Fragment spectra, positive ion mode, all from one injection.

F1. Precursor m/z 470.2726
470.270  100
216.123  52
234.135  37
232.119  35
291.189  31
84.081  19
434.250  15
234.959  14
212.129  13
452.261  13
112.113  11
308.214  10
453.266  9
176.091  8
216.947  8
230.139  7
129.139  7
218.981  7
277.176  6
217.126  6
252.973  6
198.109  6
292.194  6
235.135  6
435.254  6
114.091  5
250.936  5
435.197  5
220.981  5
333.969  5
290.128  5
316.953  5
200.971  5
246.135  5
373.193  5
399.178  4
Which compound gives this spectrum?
Neutral losses: H2O to 452.261, 2 H2O to 434.250. Small ions: 129.139 C7H17N2+, 112.113 C7H14N+, 84.081 C5H10N+. Possible markers: 84.081 (lysine or pipecolate immonium). Formula: undetermined. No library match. Retention 0.2 min.

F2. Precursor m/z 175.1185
70.067  100 [C4H8N+]
130.096  43 [C5H12N3O+ (CH3NO lost)]
116.071  11 [C5H10NO2+ (*CCCC(N)C(=O)O)]
175.115  10
84.082  10 [C5H10N+ (CH5N3O2 lost)]
71.072  8
112.088  7 [C5H10N3+ (CH5NO2 lost)]
98.059  5 [C5H8NO+ (CH7N3O lost)]
Which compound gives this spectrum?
Likely Arginine, NC(N)=NCCCC(N)C(=O)O (C6H14N4O2, [M+H]+). Class: Carboxylic acids and derivatives. Retention 0.2 min.
Chance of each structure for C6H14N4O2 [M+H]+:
- Arginine, NC(N)=NCCCC(N)C(=O)O, p=85%
- other, p=15%

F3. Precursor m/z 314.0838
314.084  100 [C11H17NNaO8+ (precursor)]
296.073  91 [C11H15NNaO7+ (H2O lost)]
136.062  18 [C4H10NO4+]
224.052  17
278.062  10
297.076  7
118.086  6 [C5H12NO2+]
152.031  4 [C5H7NNaO3+]
Which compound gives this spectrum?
Tentatively N-Fructosyl pyroglutamate, O=C(O)C1CCC(=O)N1CC1(O)OC(CO)C(O)C1O or a related isomer (C11H17NO8, [M+Na]+). Retention 0.3 min.
Chance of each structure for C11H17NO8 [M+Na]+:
- N-Fructosyl pyroglutamate, O=C(O)C1CCC(=O)N1CC1(O)OC(CO)C(O)C1O, p=17%
- O=C(O)C1CCC(=O)N1CC1(O)OCC(O)C(O)C1O, p=9%
- other, p=74%

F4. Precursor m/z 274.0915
130.050  100 [C5H8NO3+]
97.029  83 [C5H5O2+]
192.065  72 [C10H10NO3+ (CH6O4 lost)]
164.070  54 [C9H10NO2+]
154.049  51 [C7H8NO3+]
238.070  43 [C11H12NO5+ (2 H2O lost)]
114.055  40 [C5H8NO2+]
142.049  32 [C6H8NO3+]
84.045  31 [C4H6NO+]
109.028  26 [C6H5O2+]
126.054  13 [C6H8NO2+]
210.075  10 [C10H12NO4+ (CH2O2 + H2O lost)]
136.075  10 [C8H10NO+]
193.068  8
127.039  7 [C6H7O3+]
146.059  7 [C9H8NO+]
180.065  7 [C9H10NO3+ (C2H6O4 lost)]
147.044  7 [C9H7O2+]
174.054  7 [C10H8NO2+]
131.052  6
226.070  6 [C10H12NO5+ (CH4O2 lost)]
165.073  6
108.045  6 [C6H6NO+]
136.039  5 [C7H6NO2+]
81.034  5 [C5H5O+]
182.081  5 [C9H12NO3+ (C2H4O4 lost)]
256.081  5 [C11H14NO6+ (H2O lost)]
239.073  5
155.052  4
What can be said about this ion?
C11H16NO7+; most likely C11H15NO7 as [M+H]+. No structure assigned. Class: Carboxylic acids and derivatives. Retention 0.3 min.
Chance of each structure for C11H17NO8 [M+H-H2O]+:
- O=C(O)C1CCC(=O)N1CC1(O)OCC(O)C(O)C1O, p=8%
- N-Fructosyl pyroglutamate, O=C(O)C1CCC(=O)N1CC1(O)OC(CO)C(O)C1O, p=7%
- other, p=85%

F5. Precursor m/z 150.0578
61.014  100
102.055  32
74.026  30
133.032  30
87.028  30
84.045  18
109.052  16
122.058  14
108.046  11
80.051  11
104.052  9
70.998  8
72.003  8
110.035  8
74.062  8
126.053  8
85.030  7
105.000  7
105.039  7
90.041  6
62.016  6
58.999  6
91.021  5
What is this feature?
[M+H]+ of C5H11NO2S: Methionine, CSCCC(N)C(=O)O. Much of the strong signal is not assigned to this ion. Retention 0.3 min.

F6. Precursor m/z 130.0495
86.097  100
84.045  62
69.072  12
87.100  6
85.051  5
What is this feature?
Composition C5H8NO3+; not identified further. Much of the strong signal is not assigned to this ion. Retention 0.4 min.

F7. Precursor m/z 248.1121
98.060  100 [C5H8NO+]
97.029  90 [C5H5O2+]
194.081  82 [C10H12NO3+ (3 H2O lost)]
86.061  49 [C4H8NO+]
182.081  40 [C9H12NO3+ (CH6O3 lost)]
212.090  36 [C10H14NO4+ (2 H2O lost)]
230.139  19
70.067  14
166.087  13 [C9H12NO2+ (CH6O4 lost)]
128.070  13 [C6H10NO2+]
195.082  12
148.076  11 [C9H10NO+]
176.071  11 [C10H10NO2+ (H8O4 lost)]
109.028  10 [C6H5O2+]
138.054  10 [C7H8NO2+]
138.090  10 [C8H12NO+]
127.038  10 [C6H7O3+]
81.035  10 [C5H5O+]
110.062  9
99.061  9
187.084  8
184.134  8
128.108  7
99.046  7
124.074  7 [C7H10NO+]
86.097  6 [C5H12N+]
164.069  6 [C9H10NO2+ (CH8O4 lost)]
230.100  6 [C10H16NO5+ (H2O lost)]
69.035  6 [C4H5O+]
152.074  5
115.063  5
156.066  5 [C7H10NO3+ (C3H8O3 lost)]
178.049  5 [C9H8NO3+ (CH10O3 lost)]
122.059  5 [C7H8NO+]
162.054  5 [C9H8NO2+ (CH10O4 lost)]
98.033  5
Identity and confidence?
C10H18NO6+; most likely C10H17NO6 as [M+H]+. No structure assigned. Retention 0.4 min.
Chance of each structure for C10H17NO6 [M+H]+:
- 1-[(2,3,4,5-tetrahydroxyoxan-2-yl)methyl]pyrrolidin-2-one, O=C1CCCN1CC1(O)OCC(O)C(O)C1O, p=24%
- O=C1CCCN1CC1(O)OC(CO)C(O)C1O (in silico), p=9%
- other, p=67%

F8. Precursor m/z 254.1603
195.112  100 [C10H15N2O2+ (CH5N3 lost)]
167.117  24 [C9H15N2O+ (C2H5N3O lost)]
125.071  18 [C6H9N2O+]
254.160  10 [C11H20N5O2+ (precursor)]
196.115  10
98.060  7 [C5H8NO+]
What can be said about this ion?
Tentatively Verpacamide A, NC(N)=NCCCC1NC(=O)C2CCCN2C1=O or a related isomer (C11H19N5O2, [M+H]+). Class: Carboxylic acids and derivatives. Retention 0.4 min.
Chance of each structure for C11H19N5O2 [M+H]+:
- Verpacamide A, NC(N)=NCCCC1NC(=O)C2CCCN2C1=O, p=59%
- other, p=41%

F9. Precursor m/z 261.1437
86.097  100 [C5H12N+]
132.101  52 [C6H14NO2+]
200.128  46 [C10H18NO3+ (CH3NO2 lost)]
190.086  34 [C11H12NO2+ (H9NO3 lost)]
148.059  32 [C5H10NO4+]
208.098  30 [C11H14NO3+ (2 H2O + NH3 lost)]
130.049  26 [C5H8NO3+]
180.104  21
162.089  20 [C10H12NO+ (CH9NO4 lost)]
127.048  18 [C5H7N2O2+]
152.070  17 [C8H10NO2+]
182.113  16
84.043  15 [C4H6NO+]
97.028  13 [C5H5O2+]
161.069  13 [C9H9N2O+]
102.056  11 [C4H8NO2+]
162.056  11 [C9H8NO2+ (C2H13NO3 lost)]
140.073  10
145.076  10 [C9H9N2+]
144.067  9 [C6H10NO3+]
214.143  9
228.123  9
112.038  9 [C5H6NO2+]
180.065  9 [C9H10NO3+ (C2H11NO2 lost)]
108.042  9 [C6H6NO+]
133.104  8
147.077  8 [C5H11N2O3+]
206.082  8
87.034  8
112.087  8
216.122  8 [C10H18NO4+ (CH3NO lost)]
124.038  7 [C6H6NO2+]
218.078  7
110.067  7
148.033  7
126.055  6 [C6H8NO2+]
Identity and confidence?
C11H21N2O5+; most likely C11H20N2O5 as [M+H]+. No structure assigned. Class: Carboxylic acids and derivatives. A better scan would help confirm this. Retention 0.4 min.
Chance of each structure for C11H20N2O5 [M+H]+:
- gamma-Glutamylleucine, CC(C)CC(NC(=O)CCC(N)C(=O)O)C(=O)O, p=19%
- gamma-Glu-Ile, CCC(C)C(NC(=O)CCC(N)C(=O)O)C(=O)O, p=8%
- 2-[[(4S)-4-amino-4-carboxybutanoyl]amino]hexanoic acid, CCCCC(NC(=O)CCC(N)C(=O)O)C(=O)O, p=4%
- Glu-Leu, CC(C)CC(NC(=O)C(N)CCC(=O)O)C(=O)O, p=4%
- other, p=65%

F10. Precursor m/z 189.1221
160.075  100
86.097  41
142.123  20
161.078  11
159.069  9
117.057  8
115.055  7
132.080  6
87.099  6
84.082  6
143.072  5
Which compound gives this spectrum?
C8H17N2O3+; most likely C8H16N2O3 as [M+H]+. No structure assigned. Much of the strong signal is not assigned to this ion. Retention 0.5 min.

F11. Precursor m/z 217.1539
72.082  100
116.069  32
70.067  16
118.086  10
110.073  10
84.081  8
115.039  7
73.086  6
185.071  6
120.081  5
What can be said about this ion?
Small ions: 118.086 C5H12NO2+, 116.069 C5H10NO2+, 84.081 C5H10N+. Formula: undetermined. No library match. Retention 0.5 min.

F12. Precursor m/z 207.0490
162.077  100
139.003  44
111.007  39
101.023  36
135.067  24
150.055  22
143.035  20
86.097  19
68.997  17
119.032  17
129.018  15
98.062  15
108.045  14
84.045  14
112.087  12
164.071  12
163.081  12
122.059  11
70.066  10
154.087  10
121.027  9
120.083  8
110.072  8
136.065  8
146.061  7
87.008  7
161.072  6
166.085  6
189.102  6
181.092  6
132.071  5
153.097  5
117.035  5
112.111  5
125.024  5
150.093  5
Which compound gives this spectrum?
Neutral losses: CH2O2 + H2O to 143.035. Small ions: 87.008 C3H3O3+, 84.045 C4H6NO+. Formula: undetermined. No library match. Retention 0.5 min.

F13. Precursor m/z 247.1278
84.045  100 [C4H6NO+]
232.154  88
184.096  63 [C9H14NO3+ (CH5NO2 lost)]
194.081  37 [C10H12NO3+ (2 H2O + NH3 lost)]
214.143  36
156.102  32 [C8H14NO2+ (C2H5NO3 lost)]
98.061  24 [C5H8NO+]
97.029  24 [C5H5O2+]
130.051  24 [C5H8NO3+]
176.092  21 [C7H14NO4+ (C3H5NO lost)]
120.080  18 [C8H10N+]
72.082  18 [C4H10N+]
230.101  18 [C10H16NO5+ (NH3 lost)]
200.072  14
188.069  12
118.086  11 [C5H12NO2+]
212.090  10 [C10H14NO4+ (H2O + NH3 lost)]
86.059  10 [C4H8NO+]
160.075  10
138.090  10 [C8H12NO+]
182.076  10
110.073  9
121.082  9
186.090  8
158.080  8 [C7H12NO3+ (C3H7NO2 lost)]
122.021  8
166.081  7
156.081  7
172.079  7
185.099  7
86.097  6 [C5H12N+]
144.064  6 [C6H10NO3+]
99.044  6 [C5H7O2+]
162.103  6
206.082  5
85.045  5
What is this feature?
C10H19N2O5+; most likely C10H18N2O5 as [M+H]+. No structure assigned. Class: Carboxylic acids and derivatives. Retention 0.5 min.
Chance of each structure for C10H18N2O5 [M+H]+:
- gamma-glutamylvaline, CC(C)C(NC(=O)CCC(N)C(=O)O)C(=O)O, p=39%
- 2-amino-5-[[(1S)-1-carboxybutyl]amino]-5-oxopentanoic acid, CCCC(NC(=O)CCC(N)C(=O)O)C(=O)O, p=13%
- other, p=48%

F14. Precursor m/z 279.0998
133.031  100 [C5H9O2S+ (*C(CCSC)C(=O)O)]
150.077  91 [C5H12NO4+]
120.081  86 [C8H10N+]
84.045  72 [C4H6NO+]
104.052  58 [C4H10NS+]
150.059  47 [C5H12NO2S+ (*NC(CCSC)C(=O)O)]
168.065  36 [C8H10NO3+]
122.059  13 [C7H8NO+]
130.047  12 [C5H8NO3+ (*C(=O)CCC(N)C(=O)O)]
102.054  11 [C4H8NO2+ (*CCC(N)C(=O)O)]
170.066  10
61.014  9
87.028  7
216.067  7 [C9H14NO3S+ (CH5NO2 lost)]
155.079  7 [C7H11N2O2+]
103.055  7 [C8H7+]
121.080  7 [C4H13N2S+]
185.091  6 [C8H13N2O3+ (C2H6O2S lost)]
166.088  6 [C6H16NO2S+]
204.089  6
232.080  6
169.070  6
70.065  5 [C4H8N+]
134.032  5
132.079  5 [C9H10N+]
136.061  5 [C4H10NO4+]
151.063  5
142.051  4 [C6H8NO3+]
264.122  4
140.035  4 [C3H10NO3S+]
230.081  4
112.040  4 [C5H6NO2+]
172.075  4
188.089  4 [C8H14NO4+ (C2H5NOS lost)]
Identity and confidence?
Likely gamma-Glutamylmethionine, CSCCC(NC(=O)CCC(N)C(=O)O)C(=O)O (C10H18N2O5S, [M+H]+). Class: Carboxylic acids and derivatives. Retention 0.5 min.
Chance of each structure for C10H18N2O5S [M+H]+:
- gamma-Glutamylmethionine, CSCCC(NC(=O)CCC(N)C(=O)O)C(=O)O, p=75%
- other, p=25%

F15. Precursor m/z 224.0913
132.080  100 [C9H10N+ (C2H4O4 lost)]
134.096  43 [C9H12N+ (C2H2O4 lost)]
105.070  26 [C8H9+]
178.085  19 [C10H12NO2+ (CH2O2 lost)]
130.065  16 [C9H8N+ (C2H6O4 lost)]
117.058  15
133.084  13
84.081  11 [C5H10N+]
120.079  10 [C8H10N+]
80.050  9 [C5H6N+]
206.080  9 [C11H12NO3+ (H2O lost)]
103.056  8
180.102  8 [C10H14NO2+ (CO2 lost)]
107.047  7 [C7H7O+]
202.052  7
136.113  7 [C9H14N+ (C2O4 lost)]
106.065  7 [C7H8N+]
175.121  7
115.053  6 [C9H7+]
84.044  6 [C4H6NO+]
124.037  5
91.054  5 [C7H7+]
108.083  5
118.062  5
70.067  5
130.099  4
138.051  4
156.049  4
Which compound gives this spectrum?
Tentatively 2-(carboxymethylamino)-3-phenylpropanoic acid, O=C(O)CNC(Cc1ccccc1)C(=O)O (C11H13NO4, [M+H]+). Class: Carboxylic acids and derivatives. Retention 0.6 min.
Chance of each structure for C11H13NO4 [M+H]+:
- 2-(carboxymethylamino)-3-phenylpropanoic acid, O=C(O)CNC(Cc1ccccc1)C(=O)O, p=56%
- other, p=44%

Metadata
Source given for the study: food metagenome
Acquired on: maXis
Preparation in this study: Standard ethanol extraction of food; C18 reversed-phase UHPLC, Bruker maXis Impact, positive polarity LC-MS/MS.
Method: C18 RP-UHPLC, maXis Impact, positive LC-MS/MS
Extract: ethanol
Material: Peanut_butter
Study: GFOP - Food - Plate13 complex
Accession: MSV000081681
